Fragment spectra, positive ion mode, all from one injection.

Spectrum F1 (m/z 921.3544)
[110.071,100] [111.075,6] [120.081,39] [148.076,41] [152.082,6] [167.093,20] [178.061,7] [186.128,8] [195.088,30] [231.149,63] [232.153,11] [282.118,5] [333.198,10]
Tentative composition C42H53N10O12S+. Likely class: Carboxylic acids and derivatives. Confidence 0.78. Eluted at 254 s.
Assigned peaks: 110.071 C5H8N3+; 120.081 C8H10N+; 148.076 C9H10NO+; 152.082 C7H10N3O+; 167.093 C7H11N4O+; 186.128 C13H16N+; 231.149 C14H19N2O+; 282.118 C10H20NO8+

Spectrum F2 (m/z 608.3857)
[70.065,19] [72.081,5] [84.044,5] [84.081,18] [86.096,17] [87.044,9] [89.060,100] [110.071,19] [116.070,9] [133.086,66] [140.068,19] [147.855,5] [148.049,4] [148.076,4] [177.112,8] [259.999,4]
Likely HO-PEG13-OH, OCCOCCOCCOCCOCCOCCOCCOCCOCCOCCOCCOCCOCCO (C26H54O14, [M+NH4]+). Likely class: Organooxygen compounds. Confidence 0.83. Eluted at 185 s.
Structure candidates for C26H54O14 [M+NH4]+, most likely first: HO-PEG13-OH, OCCOCCOCCOCCOCCOCCOCCOCCOCCOCCOCCOCCOCCO, p=0.83; none of these, p=0.17
Assigned peaks: 87.044 C4H7O2+; 89.060 C4H9O2+ from *CCOCCO; 133.086 C6H13O3+ from *CCOCCOCCO; 177.112 C8H17O4+ from *CCOCCOCCOCCO

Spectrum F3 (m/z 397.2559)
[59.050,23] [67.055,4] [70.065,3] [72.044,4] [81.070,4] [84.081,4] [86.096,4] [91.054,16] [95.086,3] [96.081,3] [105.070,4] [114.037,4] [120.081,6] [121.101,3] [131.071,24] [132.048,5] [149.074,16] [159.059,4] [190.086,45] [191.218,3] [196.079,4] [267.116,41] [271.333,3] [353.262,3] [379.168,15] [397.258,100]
Small ions: 131.071 C6H11O3+, 121.101 C9H13+, 120.081 C8H10N+, 105.070 C8H9+, 96.081 C6H10N+, 95.086 C7H11+, 91.054 C7H7+, 86.096 C5H12N+, 84.081 C5H10N+, 81.070 C6H9+, 72.044 C3H6NO+, 70.065 C4H8N+, 67.055 C5H7+, 59.050 C3H7O+. Often a marker: 91.054 (benzyl or tropylium); isomers are possible. Eluted at 233 s.

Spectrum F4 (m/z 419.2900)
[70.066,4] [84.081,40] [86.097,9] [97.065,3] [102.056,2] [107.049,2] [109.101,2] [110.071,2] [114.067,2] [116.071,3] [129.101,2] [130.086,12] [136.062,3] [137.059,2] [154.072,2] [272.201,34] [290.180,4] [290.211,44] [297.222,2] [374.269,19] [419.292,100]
Precursor loses CH3NO to 374.269. Candidate ion formulas, none certain: C24H39N2O4+ (82% of fragment height). If right, neutral C24H38N2O4, [M+H]+. If C24H39N2O4+: fragment formulas: 374.269 C23H36NO3+, 297.222 C21H29O+, 290.211 C18H28NO2+, 272.201 C18H26NO+, 137.059 C8H9O2+, 130.086 C6H12NO2+, 116.071 C5H10NO2+, 109.101 C8H13+, 107.049 C7H7O+, 102.056 C4H8NO2+, 97.065 C6H9O+, 86.097 C5H12N+, 84.081 C5H10N+, 70.066 C4H8N+. Eluted at 217 s.

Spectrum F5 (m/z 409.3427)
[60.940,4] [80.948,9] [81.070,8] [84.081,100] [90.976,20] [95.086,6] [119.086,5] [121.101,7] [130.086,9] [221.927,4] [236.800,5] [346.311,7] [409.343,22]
Probably FA 18:2 amide of lysine, C24H44N2O3, as [M+H]+. Confidence 0.89. Eluted at 354 s.
Assigned peaks: 81.070 C6H9+; 84.081 C5H10N+; 95.086 C7H11+; 119.086 C9H11+; 121.101 C9H13+; 130.086 C6H12NO2+; 346.311 C23H40NO+ loss of CH5NO2; 409.343 C24H45N2O3+ (precursor)

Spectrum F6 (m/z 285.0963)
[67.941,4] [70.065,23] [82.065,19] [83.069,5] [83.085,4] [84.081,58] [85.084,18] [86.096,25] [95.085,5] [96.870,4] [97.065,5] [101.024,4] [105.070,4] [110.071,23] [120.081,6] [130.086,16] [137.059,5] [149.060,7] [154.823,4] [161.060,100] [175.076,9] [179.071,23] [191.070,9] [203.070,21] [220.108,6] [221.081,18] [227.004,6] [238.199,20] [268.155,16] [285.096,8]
Precursor loses CH2O2 + H2O to 221.081. Small ions: 130.086 C6H12NO2+, 120.081 C8H10N+, 110.071 C5H8N3+, 84.081 C5H10N+, 82.065 C5H8N+, 70.065 C4H8N+. Often a marker: 110.071 (histidine immonium), 84.081 (lysine or pipecolate immonium), 70.065 (proline immonium); isomers are possible. Eluted at 157 s.

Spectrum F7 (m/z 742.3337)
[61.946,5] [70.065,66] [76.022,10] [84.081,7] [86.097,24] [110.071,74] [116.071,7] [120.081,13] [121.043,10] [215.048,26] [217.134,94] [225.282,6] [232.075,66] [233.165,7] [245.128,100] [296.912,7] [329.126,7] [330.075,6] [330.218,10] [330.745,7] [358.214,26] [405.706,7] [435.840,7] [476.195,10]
Small ions: 120.081 C8H10N+, 116.071 C5H10NO2+, 110.071 C5H8N3+, 86.097 C5H12N+, 84.081 C5H10N+, 70.065 C4H8N+. Often a marker: 110.071 (histidine immonium), 86.097 (leucine or isoleucine immonium), 70.065 (proline immonium); isomers are possible. Eluted at 172 s.

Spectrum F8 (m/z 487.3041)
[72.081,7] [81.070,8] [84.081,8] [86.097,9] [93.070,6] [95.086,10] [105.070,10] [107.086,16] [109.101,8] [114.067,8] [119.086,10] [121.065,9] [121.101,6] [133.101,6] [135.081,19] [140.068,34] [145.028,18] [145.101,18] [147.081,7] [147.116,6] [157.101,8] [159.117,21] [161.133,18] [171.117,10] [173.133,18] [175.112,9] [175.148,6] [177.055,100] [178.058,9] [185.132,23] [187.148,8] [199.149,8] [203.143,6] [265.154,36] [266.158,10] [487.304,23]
Tentative composition C29H43O6+. A better scan would help confirm this. Confidence 0.88. Eluted at 224 s.
Assigned peaks: 81.070 C6H9+; 93.070 C7H9+; 95.086 C7H11+; 105.070 C8H9+; 107.086 C8H11+; 109.101 C8H13+; 119.086 C9H11+; 121.065 C8H9O+; 121.101 C9H13+; 133.101 C10H13+; 135.081 C9H11O+; 145.028 C9H5O2+; 145.101 C11H13+; 147.081 C10H11O+; 147.116 C11H15+; 157.101 C12H13+; 159.117 C12H15+; 161.133 C12H17+; 171.117 C13H15+; 173.133 C13H17+; 175.112 C12H15O+; 175.148 C13H19+; 177.055 C10H9O3+; 185.132 C14H17+; 187.148 C14H19+; 199.149 C15H19+; 203.143 C14H19O+; 487.304 C29H43O6+ (precursor)

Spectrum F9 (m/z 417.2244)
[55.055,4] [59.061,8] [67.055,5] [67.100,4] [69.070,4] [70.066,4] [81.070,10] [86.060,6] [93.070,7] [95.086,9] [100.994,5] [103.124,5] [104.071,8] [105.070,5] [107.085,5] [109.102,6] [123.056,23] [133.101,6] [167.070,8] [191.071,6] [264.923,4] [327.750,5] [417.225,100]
Small ions: 133.101 C10H13+, 123.056 C6H7N2O+, 109.102 C8H13+, 107.085 C8H11+, 105.070 C8H9+, 104.071 C4H10NO2+, 95.086 C7H11+, 93.070 C7H9+, 86.060 C4H8NO+, 81.070 C6H9+, 70.066 C4H8N+, 69.070 C5H9+, 67.055 C5H7+, 59.061 C2H7N2+, 55.055 C4H7+. Often a marker: 70.066 (proline immonium); isomers are possible. Eluted at 251 s.

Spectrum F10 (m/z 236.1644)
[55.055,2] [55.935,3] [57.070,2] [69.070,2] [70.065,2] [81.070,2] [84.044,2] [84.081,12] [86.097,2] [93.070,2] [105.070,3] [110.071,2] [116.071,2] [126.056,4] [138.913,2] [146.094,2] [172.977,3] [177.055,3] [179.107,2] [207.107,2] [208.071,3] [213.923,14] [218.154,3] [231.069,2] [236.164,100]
Tentative composition C14H22NO2+. Confidence 0.86. Eluted at 146 s.
Assigned peaks: 55.055 C4H7+; 57.070 C4H9+; 69.070 C5H9+; 70.065 C4H8N+; 81.070 C6H9+; 84.044 C4H6NO+; 84.081 C5H10N+; 86.097 C5H12N+; 93.070 C7H9+; 105.070 C8H9+; 116.071 C5H10NO2+; 126.056 C6H8NO2+; 179.107 C11H15O2+ loss of C3H7N; 218.154 C14H20NO+ loss of H2O; 236.164 C14H22NO2+ (precursor)

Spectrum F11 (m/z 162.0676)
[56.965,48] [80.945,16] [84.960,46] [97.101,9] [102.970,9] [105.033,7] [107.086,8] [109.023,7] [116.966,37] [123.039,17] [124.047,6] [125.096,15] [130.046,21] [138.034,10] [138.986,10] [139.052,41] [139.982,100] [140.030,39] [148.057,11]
Small ions: 97.101 C7H13+. Eluted at 247 s.

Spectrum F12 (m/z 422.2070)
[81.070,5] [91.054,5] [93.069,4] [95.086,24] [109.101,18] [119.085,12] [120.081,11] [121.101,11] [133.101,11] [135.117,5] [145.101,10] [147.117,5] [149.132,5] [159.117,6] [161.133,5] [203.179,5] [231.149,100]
Ion C24H28N3O4+, likely [M+H]+ of C24H27N3O4; structure open. Confidence 0.71. Eluted at 316 s.
Assigned peaks: 81.070 C6H9+; 91.054 C7H7+; 93.069 C7H9+; 95.086 C7H11+; 109.101 C8H13+; 119.085 C9H11+; 120.081 C8H10N+; 121.101 C9H13+; 133.101 C10H13+; 135.117 C10H15+; 145.101 C11H13+; 147.117 C11H15+; 149.132 C11H17+; 159.117 C12H15+; 161.133 C12H17+; 203.179 C15H23+; 231.149 C14H19N2O+

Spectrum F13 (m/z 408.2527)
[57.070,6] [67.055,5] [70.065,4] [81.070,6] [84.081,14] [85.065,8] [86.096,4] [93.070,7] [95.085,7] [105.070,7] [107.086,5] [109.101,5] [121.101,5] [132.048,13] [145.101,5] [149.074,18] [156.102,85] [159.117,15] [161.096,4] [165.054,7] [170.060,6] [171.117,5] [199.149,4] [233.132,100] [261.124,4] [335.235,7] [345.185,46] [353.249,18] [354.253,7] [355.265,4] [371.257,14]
Candidate ion formulas, none certain: C26H34NO3+ (78% of fragment height). If C26H34NO3+: fragment formulas: 353.249 C24H33O2+, 345.185 C24H25O2+, 233.132 C18H17+, 199.149 C15H19+, 171.117 C13H15+, 170.060 C11H8NO+, 165.054 C9H9O3+, 161.096 C11H13O+, 159.117 C12H15+, 156.102 C8H14NO2+, 145.101 C11H13+, 121.101 C9H13+, 109.101 C8H13+, 107.086 C8H11+, 105.070 C8H9+, 95.085 C7H11+, 93.070 C7H9+, 86.096 C5H12N+, 85.065 C5H9O+, 84.081 C5H10N+, 81.070 C6H9+, 70.065 C4H8N+, 67.055 C5H7+, 57.070 C4H9+. Eluted at 227 s.

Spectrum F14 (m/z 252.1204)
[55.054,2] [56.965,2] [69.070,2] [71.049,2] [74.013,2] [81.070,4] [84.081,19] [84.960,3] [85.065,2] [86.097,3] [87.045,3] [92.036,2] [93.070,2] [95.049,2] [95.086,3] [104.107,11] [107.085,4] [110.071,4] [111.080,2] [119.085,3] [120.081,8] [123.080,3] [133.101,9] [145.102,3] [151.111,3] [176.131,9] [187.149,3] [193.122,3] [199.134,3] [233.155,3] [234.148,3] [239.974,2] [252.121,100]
Ion C11H19NNaO4+, likely [M+Na]+ of C11H19NO4; structure open. Likely class: Carboxylic acids and derivatives. This ion alone may not settle the call. Confidence 0.83. Eluted at 162 s.
Assigned peaks: 55.054 C4H7+; 69.070 C5H9+; 71.049 C4H7O+; 81.070 C6H9+; 84.081 C5H10N+; 85.065 C5H9O+; 86.097 C5H12N+; 87.045 C4H7O2+; 93.070 C7H9+; 95.049 C6H7O+; 95.086 C7H11+; 104.107 C5H14NO+; 107.085 C8H11+; 111.080 C7H11O+; 119.085 C9H11+; 120.081 C8H10N+; 123.080 C8H11O+; 133.101 C10H13+; 151.111 C10H15O+; 252.121 C11H19NNaO4+ (precursor)

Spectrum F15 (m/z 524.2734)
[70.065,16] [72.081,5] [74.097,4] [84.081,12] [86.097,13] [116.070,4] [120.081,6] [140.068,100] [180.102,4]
Small ions: 120.081 C8H10N+, 86.097 C5H12N+, 84.081 C5H10N+, 70.065 C4H8N+. Often a marker: 70.065 (proline immonium); isomers are possible. Eluted at 214 s.

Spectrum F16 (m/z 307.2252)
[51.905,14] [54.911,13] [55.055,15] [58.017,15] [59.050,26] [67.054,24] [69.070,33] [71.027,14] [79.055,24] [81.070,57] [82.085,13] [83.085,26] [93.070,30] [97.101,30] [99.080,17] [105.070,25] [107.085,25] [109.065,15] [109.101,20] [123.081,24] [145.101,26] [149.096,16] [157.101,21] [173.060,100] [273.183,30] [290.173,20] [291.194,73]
Ion formula C19H31O3+; adduct and structure open. May be an in-source fragment. Confidence 0.96. Eluted at 294 s.
Assigned peaks: 55.055 C4H7+; 59.050 C3H7O+; 67.054 C5H7+; 69.070 C5H9+; 79.055 C6H7+; 81.070 C6H9+; 83.085 C6H11+; 93.070 C7H9+; 97.101 C7H13+; 99.080 C6H11O+; 105.070 C8H9+; 107.085 C8H11+; 109.065 C7H9O+; 109.101 C8H13+; 123.081 C8H11O+; 145.101 C11H13+; 149.096 C10H13O+; 157.101 C12H13+; 291.194 C18H27O3+ loss of CH4

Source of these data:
Species: Mus musculus
Instrument: Q Exactive
Preparation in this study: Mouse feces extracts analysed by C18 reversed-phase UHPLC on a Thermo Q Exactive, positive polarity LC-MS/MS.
Genotype: wild type
Medium: normal chow diet
Material: feces
Title: SEED - Fpr1
Repository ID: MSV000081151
